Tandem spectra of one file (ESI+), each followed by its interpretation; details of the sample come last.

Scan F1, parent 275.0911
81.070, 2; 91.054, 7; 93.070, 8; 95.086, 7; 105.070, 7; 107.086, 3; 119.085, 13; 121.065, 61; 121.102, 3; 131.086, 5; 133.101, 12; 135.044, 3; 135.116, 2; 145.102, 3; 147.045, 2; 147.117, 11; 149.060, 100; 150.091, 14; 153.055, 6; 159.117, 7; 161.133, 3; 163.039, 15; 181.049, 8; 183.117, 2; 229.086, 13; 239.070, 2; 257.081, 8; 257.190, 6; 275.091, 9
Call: [M+H]+ of C15H14O5; a weak lead is 5'-Hydroxy-O-desmethylangolensin, CC(C(=O)c1cc(O)c(O)cc1O)c1ccc(O)cc1 or something close to it. Class: Stilbenes. (p = 0.51). Elutes at 4.0 min.
Fragment ions: 91.054: C7H7+; 93.070: C7H9+; 95.086: C7H11+; 105.070: C8H9+; 119.085: C9H11+; 121.065: C8H9O+; 131.086: C10H11+; 149.060: C9H9O2+; 153.055: C8H9O3+; 159.117: C12H15+; 163.039: C9H7O3+; 181.049: C9H9O4+ loss of C6H6O; 229.086: C14H13O3+ loss of CH2O2; 257.081: C15H13O4+ loss of H2O; 275.091: C15H15O5+ precursor
Candidates for C15H14O5 [M+H]+, with the chance of each: 6'-Hydroxy-O-desmethylangolensin, CC(C(=O)c1c(O)cc(O)cc1O)c1ccc(O)cc1, p=0.27; 3'-Hydroxy-O-desmethylangolensin, CC(C(=O)c1ccc(O)c(O)c1O)c1ccc(O)cc1, p=0.17; 5'-Hydroxy-O-desmethylangolensin, CC(C(=O)c1cc(O)c(O)cc1O)c1ccc(O)cc1, p=0.14; 2,5-dihydroxy-4-[1-(4-hydroxyphenyl)ethyl]benzoic acid, CC(c1ccc(O)cc1)c1cc(O)c(C(=O)O)cc1O, p=0.04; other, p=0.38

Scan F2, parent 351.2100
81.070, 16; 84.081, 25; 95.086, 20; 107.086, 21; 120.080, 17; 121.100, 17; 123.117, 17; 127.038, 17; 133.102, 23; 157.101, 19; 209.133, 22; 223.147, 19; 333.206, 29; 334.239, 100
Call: Fragments with one fitting formula: 157.101 C12H13+, 133.102 C10H13+, 123.117 C9H15+, 121.100 C9H13+, 107.086 C8H11+, 95.086 C7H11+, 84.081 C5H10N+, 81.070 C6H9+. Often a marker: 84.081 (lysine or pipecolate immonium); isomers are possible. Formula: undetermined. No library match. Elutes at 3.7 min.

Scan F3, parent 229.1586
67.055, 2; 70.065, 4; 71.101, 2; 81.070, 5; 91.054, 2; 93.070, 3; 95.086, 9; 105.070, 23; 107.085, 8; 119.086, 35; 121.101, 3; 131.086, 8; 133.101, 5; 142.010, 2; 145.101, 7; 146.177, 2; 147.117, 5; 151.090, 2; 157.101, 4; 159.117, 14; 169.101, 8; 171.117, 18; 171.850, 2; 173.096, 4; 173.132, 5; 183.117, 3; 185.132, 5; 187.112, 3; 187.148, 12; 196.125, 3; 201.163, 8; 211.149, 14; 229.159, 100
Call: Losses from the precursor: H2O to 211.149, CO to 201.163, C2H2O to 187.148, C4H8 to 173.096. Fragments with one fitting formula: 173.132 C13H17+, 171.117 C13H15+, 169.101 C13H13+, 159.117 C12H15+, 157.101 C12H13+, 147.117 C11H15+, 145.101 C11H13+, 133.101 C10H13+, 131.086 C10H11+, 121.101 C9H13+, 119.086 C9H11+, 107.085 C8H11+, 105.070 C8H9+, 95.086 C7H11+, 93.070 C7H9+, 91.054 C7H7+, 81.070 C6H9+, 67.055 C5H7+. Formula: undetermined. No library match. Elutes at 4.1 min.

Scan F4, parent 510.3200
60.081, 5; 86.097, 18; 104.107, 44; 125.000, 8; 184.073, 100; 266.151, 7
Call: Tentatively the lipid LPC 16:1;O (C24H48NO8P, [M+H]+). (p = 0.94). Elutes at 4.1 min.
Fragment ions: 60.081: C3H10N+; 86.097: C5H12N+; 104.107: C5H14NO+; 125.000: C2H6O4P+; 184.073: C5H15NO4P+; 266.151: C11H25NO4P+

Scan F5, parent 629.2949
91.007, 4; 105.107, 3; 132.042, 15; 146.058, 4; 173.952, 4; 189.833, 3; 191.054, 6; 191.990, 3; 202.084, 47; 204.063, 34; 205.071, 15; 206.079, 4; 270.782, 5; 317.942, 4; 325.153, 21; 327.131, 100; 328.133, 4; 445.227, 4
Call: Ion C33H42N4NaO7+, likely [M+Na]+ of C33H42N4O7; structure open. Class: Tetrapyrroles and derivatives. (p = 0.72). Elutes at 4.1 min.
Fragment ions: 132.042: C6H7NNaO+; 146.058: C7H9NNaO+; 191.054: C6H8N4NaO2+; 202.084: C10H13NNaO2+; 204.063: C9H11NNaO3+; 205.071: C8H13O6+; 325.153: C17H22N2NaO3+

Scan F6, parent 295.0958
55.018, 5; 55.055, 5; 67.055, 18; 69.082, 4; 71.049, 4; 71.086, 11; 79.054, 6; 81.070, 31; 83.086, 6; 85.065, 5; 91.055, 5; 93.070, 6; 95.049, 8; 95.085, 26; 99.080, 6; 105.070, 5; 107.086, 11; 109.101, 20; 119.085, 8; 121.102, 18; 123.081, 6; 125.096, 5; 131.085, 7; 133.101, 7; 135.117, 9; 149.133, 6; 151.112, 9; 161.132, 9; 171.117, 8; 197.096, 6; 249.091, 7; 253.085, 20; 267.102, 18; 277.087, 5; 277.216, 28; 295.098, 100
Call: Ion formula probably C18H15O4+. Elutes at 4.0 min.

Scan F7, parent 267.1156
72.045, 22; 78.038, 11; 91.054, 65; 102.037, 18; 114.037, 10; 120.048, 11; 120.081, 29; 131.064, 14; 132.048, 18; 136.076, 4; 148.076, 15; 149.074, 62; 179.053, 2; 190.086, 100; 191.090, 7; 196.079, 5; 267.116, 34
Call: Tentatively 3-[(2-phenylacetyl)amino]-N-(2-sulfanylethyl)propanamide, O=C(CCNC(=O)Cc1ccccc1)NCCS (C13H18N2O2S, [M+H]+). (p = 0.65). Elutes at 3.9 min.
Fragment ions: 72.045: C3H6NO+; 78.038: C2H8NS+; 91.054: C7H7+; 102.037: C4H8NS+; 114.037: C5H8NS+; 120.048: C4H10NOS+; 120.081: C8H10N+; 131.064: C5H11N2S+; 132.048: C5H10NOS+; 136.076: C8H10NO+; 148.076: C9H10NO+; 149.074: C5H13N2OS+; 190.086: C11H12NO2+ loss of C2H7NS; 196.079: C10H14NOS+ loss of C3H5NO; 267.116: C13H19N2O2S+ precursor
Candidates for C13H18N2O2S [M+H]+, with the chance of each: 3-[(2-phenylacetyl)amino]-N-(2-sulfanylethyl)propanamide, O=C(CCNC(=O)Cc1ccccc1)NCCS, p=0.65; other, p=0.35

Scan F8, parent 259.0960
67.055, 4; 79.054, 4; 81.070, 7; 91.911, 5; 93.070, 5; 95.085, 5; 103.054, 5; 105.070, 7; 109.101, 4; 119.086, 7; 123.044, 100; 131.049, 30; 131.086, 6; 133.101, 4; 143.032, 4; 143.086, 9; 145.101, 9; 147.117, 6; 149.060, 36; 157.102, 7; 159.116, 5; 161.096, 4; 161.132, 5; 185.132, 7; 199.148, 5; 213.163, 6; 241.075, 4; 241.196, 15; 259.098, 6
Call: Ion C15H15O4+, likely [M+H]+ of C15H14O4; structure open. (p = 0.81). Elutes at 3.7 min.
Fragment ions: 67.055: C5H7+; 81.070: C6H9+; 93.070: C7H9+; 95.085: C7H11+; 103.054: C8H7+; 105.070: C8H9+; 119.086: C9H11+; 123.044: C7H7O2+; 131.049: C9H7O+; 131.086: C10H11+; 143.086: C11H11+; 145.101: C11H13+; 149.060: C9H9O2+; 157.102: C12H13+; 159.116: C12H15+ loss of C3O4; 259.098: C15H15O4+ precursor

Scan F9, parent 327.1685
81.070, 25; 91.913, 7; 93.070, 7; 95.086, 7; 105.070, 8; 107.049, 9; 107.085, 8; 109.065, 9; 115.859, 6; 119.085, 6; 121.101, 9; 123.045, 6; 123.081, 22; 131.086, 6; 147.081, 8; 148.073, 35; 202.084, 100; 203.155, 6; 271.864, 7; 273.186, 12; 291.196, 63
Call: Fragments with one fitting formula: 131.086 C10H11+, 123.081 C8H11O+, 121.101 C9H13+, 119.085 C9H11+, 109.065 C7H9O+, 107.085 C8H11+, 107.049 C7H7O+, 105.070 C8H9+, 95.086 C7H11+, 93.070 C7H9+, 81.070 C6H9+. Formula: undetermined. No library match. Elutes at 3.7 min.

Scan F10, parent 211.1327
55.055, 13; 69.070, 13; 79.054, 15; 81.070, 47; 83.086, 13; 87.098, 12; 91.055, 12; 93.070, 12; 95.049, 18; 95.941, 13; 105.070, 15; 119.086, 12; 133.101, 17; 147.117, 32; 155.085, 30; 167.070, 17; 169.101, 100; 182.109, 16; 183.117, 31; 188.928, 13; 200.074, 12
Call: Composition C12H19O3+; not identified further. (p = 0.93). Elutes at 4.1 min.
Fragment ions: 55.055: C4H7+; 69.070: C5H9+; 79.054: C6H7+; 81.070: C6H9+; 83.086: C6H11+; 91.055: C7H7+; 93.070: C7H9+; 95.049: C6H7O+; 105.070: C8H9+; 119.086: C9H11+ loss of C3H8O3; 133.101: C10H13+ loss of C2H6O3; 147.117: C11H15+ loss of CH2O2 + H2O; 167.070: C9H11O3+ loss of C3H8

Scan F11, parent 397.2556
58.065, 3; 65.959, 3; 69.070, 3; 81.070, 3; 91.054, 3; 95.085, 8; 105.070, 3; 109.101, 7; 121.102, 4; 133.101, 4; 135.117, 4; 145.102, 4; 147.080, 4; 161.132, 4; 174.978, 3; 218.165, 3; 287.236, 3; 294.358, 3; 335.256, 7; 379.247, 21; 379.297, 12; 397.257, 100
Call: Ion formula probably C20H38NaO6+. A better scan would help confirm this. (p = 0.70). Elutes at 4.1 min.
Fragment ions: 69.070: C5H9+; 81.070: C6H9+; 91.054: C7H7+; 95.085: C7H11+; 105.070: C8H9+; 109.101: C8H13+; 121.102: C9H13+; 133.101: C10H13+; 135.117: C10H15+; 145.102: C11H13+; 147.080: C10H11O+; 161.132: C12H17+; 287.236: C18H32NaO+; 335.256: C19H36NaO3+ loss of CH2O3; 379.247: C20H36NaO5+ loss of H2O; 397.257: C20H38NaO6+ precursor

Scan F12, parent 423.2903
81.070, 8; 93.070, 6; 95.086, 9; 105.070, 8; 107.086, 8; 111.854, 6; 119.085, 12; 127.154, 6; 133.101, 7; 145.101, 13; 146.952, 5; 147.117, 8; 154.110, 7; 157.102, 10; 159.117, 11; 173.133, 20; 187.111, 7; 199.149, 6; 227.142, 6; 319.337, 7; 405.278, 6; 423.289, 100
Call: Ion formula probably C28H39O3+. (p = 0.54). Elutes at 4.0 min.
Fragment ions: 81.070: C6H9+; 93.070: C7H9+; 95.086: C7H11+; 105.070: C8H9+; 107.086: C8H11+; 119.085: C9H11+; 133.101: C10H13+; 145.101: C11H13+; 147.117: C11H15+; 157.102: C12H13+; 159.117: C12H15+; 173.133: C13H17+; 187.111: C13H15O+; 199.149: C15H19+; 405.278: C28H37O2+ loss of H2O; 423.289: C28H39O3+ precursor

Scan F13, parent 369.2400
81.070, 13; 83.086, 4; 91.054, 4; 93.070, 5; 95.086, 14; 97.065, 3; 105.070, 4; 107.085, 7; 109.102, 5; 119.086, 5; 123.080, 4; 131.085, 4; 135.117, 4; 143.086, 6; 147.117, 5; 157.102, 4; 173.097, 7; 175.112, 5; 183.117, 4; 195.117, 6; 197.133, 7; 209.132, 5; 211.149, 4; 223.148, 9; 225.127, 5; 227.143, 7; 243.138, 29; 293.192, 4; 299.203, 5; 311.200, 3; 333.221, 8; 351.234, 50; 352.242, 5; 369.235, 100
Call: Fragments with one fitting formula: 157.102 C12H13+, 147.117 C11H15+, 143.086 C11H11+, 135.117 C10H15+, 131.085 C10H11+, 123.080 C8H11O+, 119.086 C9H11+, 109.102 C8H13+, 107.085 C8H11+, 105.070 C8H9+, 97.065 C6H9O+, 95.086 C7H11+, 93.070 C7H9+, 91.054 C7H7+, 83.086 C6H11+, 81.070 C6H9+. Formula: undetermined. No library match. Elutes at 4.0 min.

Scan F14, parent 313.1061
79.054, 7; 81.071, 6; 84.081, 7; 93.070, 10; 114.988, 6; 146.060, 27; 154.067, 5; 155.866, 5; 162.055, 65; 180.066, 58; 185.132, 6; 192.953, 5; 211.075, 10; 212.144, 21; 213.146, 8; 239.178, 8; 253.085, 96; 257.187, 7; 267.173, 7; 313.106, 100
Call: Composition C18H17O5+; not identified further. A better scan would help confirm this. Elutes at 3.9 min.

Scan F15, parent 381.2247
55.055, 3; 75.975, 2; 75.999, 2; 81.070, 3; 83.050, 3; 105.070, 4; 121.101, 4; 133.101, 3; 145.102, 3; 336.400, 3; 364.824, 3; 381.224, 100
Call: Ion formula probably C19H34NaO6+. Another ion of the same compound would help confirm this. (p = 0.61). Elutes at 4.1 min.
Fragment ions: 55.055: C4H7+; 81.070: C6H9+; 83.050: C5H7O+; 105.070: C8H9+; 121.101: C9H13+; 133.101: C10H13+; 145.102: C11H13+; 381.224: C19H34NaO6+ precursor

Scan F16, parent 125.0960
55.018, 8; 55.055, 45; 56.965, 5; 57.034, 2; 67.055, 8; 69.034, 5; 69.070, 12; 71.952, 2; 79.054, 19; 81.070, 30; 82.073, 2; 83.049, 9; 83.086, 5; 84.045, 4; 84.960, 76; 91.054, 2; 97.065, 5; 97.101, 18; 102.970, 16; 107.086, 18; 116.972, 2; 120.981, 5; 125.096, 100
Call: Ion C8H13O+, likely [M+H]+ of C8H12O; structure open. (p = 0.75). Elutes at 4.1 min.
Fragment ions: 55.018: C3H3O+ loss of C5H10; 55.055: C4H7+ loss of C4H6O; 67.055: C5H7+ loss of C3H6O; 69.034: C4H5O+ loss of C4H8; 69.070: C5H9+ loss of C3H4O; 79.054: C6H7+ loss of C2H6O; 81.070: C6H9+ loss of C2H4O; 83.049: C5H7O+ loss of C3H6; 83.086: C6H11+ loss of C2H2O; 97.065: C6H9O+ loss of C2H4; 97.101: C7H13+ loss of CO; 107.086: C8H11+ loss of H2O; 125.096: C8H13O+ precursor

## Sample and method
Organism: Mus musculus
Acquired on: Q Exactive
Strain: C57BL/6N
Treatment: heat-killed Mycobacterium vaccae immunization (vs vehicle)
Latitude and longitude as deposited: 40.10 N, 107.25 W
Method: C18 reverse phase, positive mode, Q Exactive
Time: day 62
Setting: normal light:dark cycle
Social defeat: SD
Material: feces
Title: ONR Primary - Stool
